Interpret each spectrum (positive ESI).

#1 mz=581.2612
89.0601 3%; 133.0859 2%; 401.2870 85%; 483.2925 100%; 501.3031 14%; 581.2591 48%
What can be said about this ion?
No formula scored well. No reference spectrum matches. RT 5.8 min.

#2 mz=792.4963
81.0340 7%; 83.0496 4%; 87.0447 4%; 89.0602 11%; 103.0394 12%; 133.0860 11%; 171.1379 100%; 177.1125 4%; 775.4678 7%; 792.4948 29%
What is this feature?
Small ions: 171.1379 C10H19O2+, 103.0394 C4H7O3+, 89.0602 C4H9O2+, 81.0340 C5H5O+. No formula scored well. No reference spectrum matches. RT 5.7 min.

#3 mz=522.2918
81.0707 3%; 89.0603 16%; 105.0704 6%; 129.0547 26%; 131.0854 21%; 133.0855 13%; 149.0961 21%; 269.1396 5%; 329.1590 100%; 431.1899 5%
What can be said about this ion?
Small ions: 149.0961 C10H13O+, 131.0854 C10H11+, 129.0547 C6H9O3+, 105.0704 C8H9+, 89.0603 C4H9O2+. Possible markers: 89.0603 (polyethylene glycol unit). No formula scored well. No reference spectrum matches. RT 6.0 min.

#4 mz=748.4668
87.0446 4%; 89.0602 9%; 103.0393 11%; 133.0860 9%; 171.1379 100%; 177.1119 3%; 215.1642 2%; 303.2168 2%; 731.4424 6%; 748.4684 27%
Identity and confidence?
Small ions: 171.1379 C10H19O2+, 103.0393 C4H7O3+, 89.0602 C4H9O2+. No formula scored well. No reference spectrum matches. RT 5.7 min.

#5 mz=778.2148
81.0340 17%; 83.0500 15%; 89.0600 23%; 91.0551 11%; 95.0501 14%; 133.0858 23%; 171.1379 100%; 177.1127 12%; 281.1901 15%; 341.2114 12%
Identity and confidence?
Small ions: 171.1379 C10H19O2+, 89.0600 C4H9O2+, 81.0340 C5H5O+. Possible markers: 89.0600 (polyethylene glycol unit). No formula scored well. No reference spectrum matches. RT 6.0 min.

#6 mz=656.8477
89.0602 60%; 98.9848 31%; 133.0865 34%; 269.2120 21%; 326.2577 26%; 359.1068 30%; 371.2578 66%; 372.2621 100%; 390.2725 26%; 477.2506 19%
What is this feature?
Small ions: 89.0602 C4H9O2+. Possible markers: 89.0602 (polyethylene glycol unit). No formula scored well. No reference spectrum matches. RT 5.9 min.

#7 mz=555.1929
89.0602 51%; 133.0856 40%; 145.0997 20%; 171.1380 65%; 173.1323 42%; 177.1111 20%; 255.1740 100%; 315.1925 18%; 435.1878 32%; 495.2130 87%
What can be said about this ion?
Small ions: 173.1323 C13H17+, 171.1380 C10H19O2+, 89.0602 C4H9O2+. Possible markers: 89.0602 (polyethylene glycol unit). No formula scored well. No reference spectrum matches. RT 5.9 min.

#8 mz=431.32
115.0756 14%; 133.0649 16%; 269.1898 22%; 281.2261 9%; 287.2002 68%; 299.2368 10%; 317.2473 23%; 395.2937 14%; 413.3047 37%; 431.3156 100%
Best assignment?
Small ions: 115.0756 C6H11O2+. No formula scored well. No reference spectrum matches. RT 5.9 min.

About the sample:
Source: Homo sapiens
Mass spectrometer: Q Exactive
Method: Q Exactive
Material: feces
Title: AMG SeedGrant
Tags: fecal, American gut, uk gut
Repository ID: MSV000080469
